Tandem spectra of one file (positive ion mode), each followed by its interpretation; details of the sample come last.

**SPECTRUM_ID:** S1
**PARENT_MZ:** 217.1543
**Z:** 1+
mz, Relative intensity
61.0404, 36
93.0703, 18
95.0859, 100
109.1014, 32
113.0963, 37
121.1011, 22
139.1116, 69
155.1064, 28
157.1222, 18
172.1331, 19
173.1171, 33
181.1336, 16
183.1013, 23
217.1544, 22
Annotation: C10H21N2O3+; most likely C10H20N2O3 as [M+H]+. No structure assigned. A better scan would help confirm this. Retention 2.8 min.
Annotated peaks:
- 93.0703 C7H9+ loss of C3H12N2O3
- 95.0859 C7H11+ loss of C3H10N2O3
- 109.1014 C8H13+ loss of C2H8N2O3
- 113.0963 C7H13O+ loss of C3H8N2O2
- 121.1011 C9H13+ loss of CH8N2O3
- 139.1116 C9H15O+ loss of CH6N2O2
- 155.1064 C9H15O2+ loss of CH6N2O
- 157.1222 C9H17O2+ loss of CH4N2O
- 172.1331 C9H18NO2+ loss of CH3NO
- 173.1171 C9H17O3+ loss of CH4N2
- 181.1336 C10H17N2O+ loss of 2 H2O
- 217.1544 C10H21N2O3+ (precursor)

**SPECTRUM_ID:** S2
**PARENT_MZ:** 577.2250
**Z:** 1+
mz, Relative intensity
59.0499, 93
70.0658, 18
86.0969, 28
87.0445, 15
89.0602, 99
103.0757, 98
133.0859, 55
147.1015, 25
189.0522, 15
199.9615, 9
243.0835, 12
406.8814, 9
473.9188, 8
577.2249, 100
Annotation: Low-mass fragments fit 147.1015 C7H15O3+, 133.0859 C6H13O3+, 103.0757 C5H11O2+, 89.0602 C4H9O2+, 87.0445 C4H7O2+, 86.0969 C5H12N+. Possible markers: 133.0859 (polyethylene glycol unit), 89.0602 (polyethylene glycol unit), 86.0969 (leucine or isoleucine immonium). Retention 2.9 min.

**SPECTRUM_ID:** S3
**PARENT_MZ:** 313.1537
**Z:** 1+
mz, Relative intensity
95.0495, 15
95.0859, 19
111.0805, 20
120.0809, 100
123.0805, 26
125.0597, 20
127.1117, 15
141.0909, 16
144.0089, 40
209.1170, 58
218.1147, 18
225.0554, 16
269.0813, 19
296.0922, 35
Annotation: Tentatively Phe-Phe, NC(Cc1ccccc1)C(=O)NC(Cc1ccccc1)C(=O)O or a related isomer (C18H20N2O3, [M+H]+). A better scan would help confirm this. Retention 2.8 min.
Annotated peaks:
- 95.0495 C6H7O+
- 95.0859 C7H11+
- 111.0805 C7H11O+
- 120.0809 C8H10N+ loss of C10H11NO3
- 123.0805 C8H11O+ loss of C10H10N2O2
- 125.0597 C7H9O2+ loss of C11H12N2O
- 127.1117 C8H15O+ loss of C10H6N2O2
- 141.0909 C8H13O2+ loss of C10H8N2O
- 209.1170 C12H17O3+ loss of C6H4N2
- 225.0554 C14H9O3+ loss of C4H12N2
Candidates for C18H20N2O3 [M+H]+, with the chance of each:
- 0.67 Phe-Phe, NC(Cc1ccccc1)C(=O)NC(Cc1ccccc1)C(=O)O
- 0.33 none of these

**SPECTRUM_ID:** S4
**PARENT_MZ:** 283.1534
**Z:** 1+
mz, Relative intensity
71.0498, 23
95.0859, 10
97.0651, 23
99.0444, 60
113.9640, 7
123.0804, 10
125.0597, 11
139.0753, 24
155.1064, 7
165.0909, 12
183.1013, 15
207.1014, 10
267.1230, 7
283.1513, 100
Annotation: Low-mass fragments fit 155.1064 C9H15O2+, 125.0597 C7H9O2+, 123.0804 C8H11O+, 99.0444 C5H7O2+, 97.0651 C6H9O+, 95.0859 C7H11+. Retention 3.0 min.

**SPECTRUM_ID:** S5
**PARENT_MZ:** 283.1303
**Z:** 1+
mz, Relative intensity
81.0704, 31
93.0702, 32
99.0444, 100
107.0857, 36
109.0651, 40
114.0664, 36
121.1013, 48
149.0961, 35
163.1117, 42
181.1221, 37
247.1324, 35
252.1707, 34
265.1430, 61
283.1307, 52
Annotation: C13H24KO4+; most likely C13H24O4 as [M+K]+. No structure assigned. This ion alone may not settle the call. Retention 2.8 min.
Annotated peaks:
- 81.0704 C6H9+
- 93.0702 C7H9+ loss of C6H15KO4
- 99.0444 C5H7O2+ loss of C8H17KO2
- 107.0857 C8H11+ loss of C5H13KO4
- 109.0651 C7H9O+ loss of C6H15KO3
- 121.1013 C9H13+ loss of C4H11KO4
- 149.0961 C10H13O+ loss of C3H11KO3
- 163.1117 C11H15O+ loss of C2H9KO3
- 181.1221 C11H17O2+ loss of C2H7KO2
- 283.1307 C13H24KO4+ (precursor)

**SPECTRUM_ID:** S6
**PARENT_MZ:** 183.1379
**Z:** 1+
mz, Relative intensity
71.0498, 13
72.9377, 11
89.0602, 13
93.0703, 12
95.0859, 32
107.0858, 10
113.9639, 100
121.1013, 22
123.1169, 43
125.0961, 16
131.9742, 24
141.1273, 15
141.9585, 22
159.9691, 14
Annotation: C11H19O2+; most likely C11H18O2 as [M+H]+. No structure assigned. Retention 2.9 min.
Annotated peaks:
- 71.0498 C4H7O+ loss of C7H12O
- 93.0703 C7H9+ loss of C4H10O2
- 95.0859 C7H11+ loss of C4H8O2
- 107.0858 C8H11+ loss of C3H8O2
- 121.1013 C9H13+ loss of C2H6O2
- 123.1169 C9H15+ loss of C2H4O2
- 125.0961 C8H13O+ loss of C3H6O
- 141.1273 C9H17O+ loss of C2H2O

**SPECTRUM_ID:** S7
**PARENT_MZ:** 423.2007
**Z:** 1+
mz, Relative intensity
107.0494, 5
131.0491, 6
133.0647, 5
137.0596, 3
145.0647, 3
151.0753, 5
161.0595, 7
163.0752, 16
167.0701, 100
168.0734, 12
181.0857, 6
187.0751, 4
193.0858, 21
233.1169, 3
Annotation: Tentatively 5,5'-Dimethoxysecoisolariciresinol, COc1cc(CC(CO)C(CO)Cc2cc(OC)c(O)c(OC)c2)cc(OC)c1O (C22H30O8, [M+H]+). Retention 2.9 min.
Annotated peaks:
- 107.0494 C7H7O+
- 131.0491 C9H7O+
- 133.0647 C9H9O+
- 151.0753 C9H11O2+
- 161.0595 C10H9O2+
- 163.0752 C10H11O2+
- 167.0701 C9H11O3+
- 181.0857 C10H13O3+
- 193.0858 C11H13O3+
Candidates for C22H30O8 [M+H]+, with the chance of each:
- 0.56 5,5'-Dimethoxysecoisolariciresinol, COc1cc(CC(CO)C(CO)Cc2cc(OC)c(O)c(OC)c2)cc(OC)c1O
- 0.04 COc1cc(CC(O)C(O)CC(O)CCc2cc(OC)c(O)c(OC)c2)ccc1O
- 0.40 none of these

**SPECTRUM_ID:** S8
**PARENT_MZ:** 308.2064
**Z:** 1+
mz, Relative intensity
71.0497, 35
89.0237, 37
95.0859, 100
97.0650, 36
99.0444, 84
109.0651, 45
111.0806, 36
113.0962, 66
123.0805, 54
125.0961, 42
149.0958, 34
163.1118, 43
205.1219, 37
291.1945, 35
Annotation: C14H30NO6+; most likely C14H26O6 as [M+NH4]+. No structure assigned. Retention 2.9 min.
Annotated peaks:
- 71.0497 C4H7O+
- 89.0237 C3H5O3+
- 95.0859 C7H11+
- 97.0650 C6H9O+
- 99.0444 C5H7O2+
- 109.0651 C7H9O+ loss of C7H21NO5
- 111.0806 C7H11O+ loss of C7H19NO5
- 113.0962 C7H13O+ loss of C7H17NO5
- 123.0805 C8H11O+ loss of C6H19NO5
- 125.0961 C8H13O+ loss of C6H17NO5
- 149.0958 C10H13O+ loss of C4H17NO5
- 163.1118 C11H15O+ loss of C3H15NO5
- 205.1219 C13H17O2+ loss of CH13NO4

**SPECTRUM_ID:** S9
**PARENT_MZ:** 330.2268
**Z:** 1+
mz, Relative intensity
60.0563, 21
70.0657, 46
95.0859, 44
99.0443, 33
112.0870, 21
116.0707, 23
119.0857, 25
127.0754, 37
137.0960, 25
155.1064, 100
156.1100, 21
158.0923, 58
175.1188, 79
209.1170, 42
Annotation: Composition C17H32NO5+; not identified further. A better scan would help confirm this. Retention 2.8 min.
Annotated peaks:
- 95.0859 C7H11+
- 99.0443 C5H7O2+
- 119.0857 C9H11+
- 127.0754 C7H11O2+
- 137.0960 C9H13O+ loss of C8H19NO4
- 155.1064 C9H15O2+ loss of C8H17NO3

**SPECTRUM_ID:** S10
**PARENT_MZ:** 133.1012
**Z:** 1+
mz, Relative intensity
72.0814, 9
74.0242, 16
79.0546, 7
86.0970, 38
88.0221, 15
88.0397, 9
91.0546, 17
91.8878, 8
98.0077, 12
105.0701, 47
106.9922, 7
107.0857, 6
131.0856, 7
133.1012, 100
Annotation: Precursor loses C2H4 to 105.0701, C3H6 to 91.0546. Low-mass fragments fit 131.0856 C10H11+, 107.0857 C8H11+, 105.0701 C8H9+, 91.0546 C7H7+, 79.0546 C6H7+. Possible markers: 91.0546 (benzyl or tropylium). Retention 2.9 min.

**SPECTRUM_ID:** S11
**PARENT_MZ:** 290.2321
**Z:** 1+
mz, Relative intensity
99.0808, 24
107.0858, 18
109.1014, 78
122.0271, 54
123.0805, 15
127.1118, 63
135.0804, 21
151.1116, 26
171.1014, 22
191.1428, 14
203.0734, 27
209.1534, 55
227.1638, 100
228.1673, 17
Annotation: C15H32NO4+; most likely C15H28O4 as [M+NH4]+. No structure assigned. Retention 2.8 min.
Annotated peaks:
- 99.0808 C6H11O+ loss of C9H21NO3
- 107.0858 C8H11+ loss of C7H21NO4
- 109.1014 C8H13+ loss of C7H19NO4
- 123.0805 C8H11O+ loss of C7H21NO3
- 127.1118 C8H15O+ loss of C7H17NO3
- 135.0804 C9H11O+ loss of C6H21NO3
- 151.1116 C10H15O+ loss of C5H17NO3
- 191.1428 C13H19O+ loss of C2H13NO3
- 209.1534 C13H21O2+ loss of C2H11NO2
- 227.1638 C13H23O3+ loss of C2H9NO

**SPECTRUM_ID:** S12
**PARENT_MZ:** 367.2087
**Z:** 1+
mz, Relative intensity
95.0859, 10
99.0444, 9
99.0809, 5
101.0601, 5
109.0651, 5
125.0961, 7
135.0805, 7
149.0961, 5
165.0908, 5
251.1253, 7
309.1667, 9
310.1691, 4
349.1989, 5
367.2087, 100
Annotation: Tentative composition C18H32NaO6+. Retention 3.0 min.
Annotated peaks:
- 95.0859 C7H11+
- 99.0444 C5H7O2+
- 99.0809 C6H11O+
- 101.0601 C5H9O2+
- 109.0651 C7H9O+
- 125.0961 C8H13O+
- 135.0805 C9H11O+
- 149.0961 C10H13O+
- 165.0908 C10H13O2+
- 251.1253 C12H20NaO4+ loss of C6H12O2
- 309.1667 C15H26NaO5+ loss of C3H6O
- 349.1989 C18H30NaO5+ loss of H2O
- 367.2087 C18H32NaO6+ (precursor)

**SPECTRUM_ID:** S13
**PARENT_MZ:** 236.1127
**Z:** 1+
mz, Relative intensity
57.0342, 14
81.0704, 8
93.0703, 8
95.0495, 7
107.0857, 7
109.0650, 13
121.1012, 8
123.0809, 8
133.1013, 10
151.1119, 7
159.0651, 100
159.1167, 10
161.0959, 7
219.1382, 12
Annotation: Tentative composition C9H18NO6+. Retention 2.9 min.
Annotated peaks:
- 57.0342 C3H5O+ loss of C6H13NO5
- 81.0704 C6H9+ loss of C3H9NO6
- 93.0703 C7H9+ loss of C2H9NO6
- 95.0495 C6H7O+ loss of C3H11NO5
- 107.0857 C8H11+ loss of CH7NO6
- 109.0650 C7H9O+ loss of C2H9NO5
- 123.0809 C8H11O+ loss of CH7NO5
- 159.0651 C7H11O4+ loss of C2H7NO2
Candidates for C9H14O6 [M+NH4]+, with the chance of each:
- 0.22 triacetin, CC(=O)OCC(COC(C)=O)OC(C)=O
- 0.78 none of these

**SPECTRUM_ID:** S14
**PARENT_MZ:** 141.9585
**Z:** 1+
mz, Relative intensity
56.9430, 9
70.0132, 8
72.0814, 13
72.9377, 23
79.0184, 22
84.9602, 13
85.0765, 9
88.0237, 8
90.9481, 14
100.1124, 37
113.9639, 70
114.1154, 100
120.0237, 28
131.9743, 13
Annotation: Probably not a sample metabolite as such: iron adduct ion, FeC3H4NO2+. Retention 2.9 min.

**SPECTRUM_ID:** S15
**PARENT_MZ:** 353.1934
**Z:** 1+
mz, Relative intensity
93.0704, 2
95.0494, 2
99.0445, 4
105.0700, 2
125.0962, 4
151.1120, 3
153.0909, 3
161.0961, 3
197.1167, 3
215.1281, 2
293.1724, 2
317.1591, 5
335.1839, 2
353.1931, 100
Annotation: Tentative composition C17H30NaO6+. A better scan would help confirm this. Retention 2.8 min.
Annotated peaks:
- 93.0704 C7H9+
- 95.0494 C6H7O+
- 99.0445 C5H7O2+
- 105.0700 C8H9+
- 125.0962 C8H13O+
- 151.1120 C10H15O+
- 153.0909 C9H13O2+
- 161.0961 C11H13O+ loss of C6H17NaO5
- 197.1167 C11H17O3+ loss of C6H13NaO3
- 215.1281 C11H19O4+ loss of C6H11NaO2
- 293.1724 C15H26NaO4+ loss of C2H4O2
- 335.1839 C17H28NaO5+ loss of H2O
- 353.1931 C17H30NaO6+ (precursor)

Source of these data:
Source: Homo sapiens
MS platform: Q Exactive
Study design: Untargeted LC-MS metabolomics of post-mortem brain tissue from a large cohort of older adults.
Material: brain tissue
Project: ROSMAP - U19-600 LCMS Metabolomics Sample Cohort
